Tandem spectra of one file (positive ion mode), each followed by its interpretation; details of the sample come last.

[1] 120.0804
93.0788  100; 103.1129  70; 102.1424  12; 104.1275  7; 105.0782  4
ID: Best ion formula, uncertain: C8H10N+. A better scan would help confirm this. Some main peaks are unassigned, so the spectrum may be mixed. Elutes at 8.1 min.

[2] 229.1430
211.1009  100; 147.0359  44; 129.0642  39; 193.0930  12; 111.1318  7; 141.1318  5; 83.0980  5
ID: Best ion formula, uncertain: C12H21O4+. A better scan would help confirm this. Some main peaks are unassigned, so the spectrum may be mixed. Elutes at 8.1 min.

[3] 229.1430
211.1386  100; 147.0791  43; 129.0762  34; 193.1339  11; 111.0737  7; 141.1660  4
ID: Best ion formula, uncertain: C12H21O4+. A better scan would help confirm this. Some main peaks are unassigned, so the spectrum may be mixed. Elutes at 8.1 min.

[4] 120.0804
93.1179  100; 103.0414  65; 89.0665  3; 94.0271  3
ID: Best ion formula, uncertain: C8H10N+. A better scan would help confirm this. Some main peaks are unassigned, so the spectrum may be mixed. Elutes at 8.1 min.

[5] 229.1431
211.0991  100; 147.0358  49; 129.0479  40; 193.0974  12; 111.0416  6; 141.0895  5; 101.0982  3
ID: The ion is C12H21O4+. A better scan would help confirm this. Some main peaks are unassigned, so the spectrum may be mixed. Elutes at 8.1 min.

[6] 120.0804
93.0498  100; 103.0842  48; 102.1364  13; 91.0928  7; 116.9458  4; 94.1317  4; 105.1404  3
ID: Best ion formula, uncertain: C8H10N+. A better scan would help confirm this. Some main peaks are unassigned, so the spectrum may be mixed. Elutes at 8.1 min.

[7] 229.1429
211.1348  100 [C12H19O3+ (loss of H2O)]; 129.0496  41; 147.0450  40; 193.1017  10; 141.0487  4
ID: C12H21O4+; most likely C12H20O4 as [M+H]+. No structure assigned. A better scan would help confirm this. Confidence 0.74. Elutes at 8.1 min.

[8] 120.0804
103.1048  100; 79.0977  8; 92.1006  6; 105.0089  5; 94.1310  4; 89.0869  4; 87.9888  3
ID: Best ion formula, uncertain: C8H10N+. A better scan would help confirm this. Some main peaks are unassigned, so the spectrum may be mixed. Elutes at 8.1 min.

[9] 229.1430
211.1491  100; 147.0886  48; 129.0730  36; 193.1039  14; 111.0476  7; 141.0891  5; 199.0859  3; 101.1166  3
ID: Best ion formula, uncertain: C12H21O4+. A better scan would help confirm this. Some main peaks are unassigned, so the spectrum may be mixed. Elutes at 8.2 min.

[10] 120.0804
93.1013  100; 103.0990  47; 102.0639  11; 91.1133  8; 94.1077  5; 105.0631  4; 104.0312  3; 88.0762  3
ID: Best ion formula, uncertain: C8H10N+. A better scan would help confirm this. Some main peaks are unassigned, so the spectrum may be mixed. Elutes at 8.2 min.

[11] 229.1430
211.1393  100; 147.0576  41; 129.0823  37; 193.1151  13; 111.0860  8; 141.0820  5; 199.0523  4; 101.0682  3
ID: C12H21O4+; most likely C12H20O4 as [M+H]+. No structure assigned. Some main peaks are unassigned, so the spectrum may be mixed. Elutes at 8.2 min.

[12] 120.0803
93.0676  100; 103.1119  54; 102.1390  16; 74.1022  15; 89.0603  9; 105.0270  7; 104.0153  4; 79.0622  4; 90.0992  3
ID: Best ion formula, uncertain: C8H10N+. A better scan would help confirm this. Some main peaks are unassigned, so the spectrum may be mixed. Elutes at 8.2 min.

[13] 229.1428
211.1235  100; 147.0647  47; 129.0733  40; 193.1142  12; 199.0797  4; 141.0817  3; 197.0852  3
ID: The ion is C12H21O4+. A better scan would help confirm this. Some main peaks are unassigned, so the spectrum may be mixed. Elutes at 8.2 min.

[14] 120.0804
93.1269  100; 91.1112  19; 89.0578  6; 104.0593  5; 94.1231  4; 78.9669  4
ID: Best ion formula, uncertain: C8H10N+. A better scan would help confirm this. Some main peaks are unassigned, so the spectrum may be mixed. Elutes at 8.2 min.

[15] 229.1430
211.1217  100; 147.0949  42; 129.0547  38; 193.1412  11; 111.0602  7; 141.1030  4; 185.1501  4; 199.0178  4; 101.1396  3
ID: Best ion formula, uncertain: C12H21O4+. A better scan would help confirm this. Some main peaks are unassigned, so the spectrum may be mixed. Elutes at 8.2 min.

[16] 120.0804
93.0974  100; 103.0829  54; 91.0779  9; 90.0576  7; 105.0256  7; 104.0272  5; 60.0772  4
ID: Best ion formula, uncertain: C8H10N+. A better scan would help confirm this. Some main peaks are unassigned, so the spectrum may be mixed. Elutes at 8.2 min.

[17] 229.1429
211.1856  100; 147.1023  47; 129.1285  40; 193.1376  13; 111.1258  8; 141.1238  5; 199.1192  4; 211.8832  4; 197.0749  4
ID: Best ion formula, uncertain: C12H21O4+. A better scan would help confirm this. Some main peaks are unassigned, so the spectrum may be mixed. Elutes at 8.2 min.

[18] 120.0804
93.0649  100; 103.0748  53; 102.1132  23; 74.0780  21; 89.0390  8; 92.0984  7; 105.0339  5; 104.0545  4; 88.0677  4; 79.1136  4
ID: Best ion formula, uncertain: C8H10N+. A better scan would help confirm this. Some main peaks are unassigned, so the spectrum may be mixed. Elutes at 8.2 min.

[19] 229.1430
211.1349  100 [C12H19O3+ (loss of H2O)]; 147.0753  46; 129.0806  36; 193.1237  13 [C12H17O2+ (loss of 2 H2O)]; 111.1071  7; 83.0927  5; 199.0480  4; 141.1538  4; 196.9808  4
ID: Best ion formula, uncertain: C12H21O4+. A better scan would help confirm this. Confidence 0.85. Elutes at 8.2 min.

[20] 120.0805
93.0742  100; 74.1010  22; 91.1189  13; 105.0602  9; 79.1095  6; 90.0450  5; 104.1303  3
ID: Best ion formula, uncertain: C8H10N+. A better scan would help confirm this. Some main peaks are unassigned, so the spectrum may be mixed. Elutes at 8.3 min.

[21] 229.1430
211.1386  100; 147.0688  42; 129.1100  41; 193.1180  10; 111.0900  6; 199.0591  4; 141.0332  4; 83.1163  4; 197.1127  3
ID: Best ion formula, uncertain: C12H21O4+. A better scan would help confirm this. Some main peaks are unassigned, so the spectrum may be mixed. Elutes at 8.3 min.

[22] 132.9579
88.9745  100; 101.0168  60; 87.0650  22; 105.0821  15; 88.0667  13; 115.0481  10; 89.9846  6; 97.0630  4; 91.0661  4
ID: Likely inorganic or metal-containing ion. A better scan would help confirm this. Confidence 0.69. Elutes at 8.3 min.

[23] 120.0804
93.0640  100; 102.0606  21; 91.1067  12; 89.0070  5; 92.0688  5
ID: Best ion formula, uncertain: C8H10N+. A better scan would help confirm this. Some main peaks are unassigned, so the spectrum may be mixed. Elutes at 8.3 min.

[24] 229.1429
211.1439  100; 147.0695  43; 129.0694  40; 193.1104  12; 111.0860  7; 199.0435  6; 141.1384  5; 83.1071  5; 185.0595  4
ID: Best ion formula, uncertain: C12H21O4+. A better scan would help confirm this. Some main peaks are unassigned, so the spectrum may be mixed. Elutes at 8.3 min.

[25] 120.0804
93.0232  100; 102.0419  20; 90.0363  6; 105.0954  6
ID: Best ion formula, uncertain: C8H10N+. A better scan would help confirm this. Some main peaks are unassigned, so the spectrum may be mixed. Elutes at 8.3 min.

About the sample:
Organism: Homo sapiens
Instrument: LTQ Orbitrap Velos (Thermo Scientific)
Study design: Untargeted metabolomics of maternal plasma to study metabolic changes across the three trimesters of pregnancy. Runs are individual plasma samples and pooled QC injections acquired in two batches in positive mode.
Material: maternal plasma
Title: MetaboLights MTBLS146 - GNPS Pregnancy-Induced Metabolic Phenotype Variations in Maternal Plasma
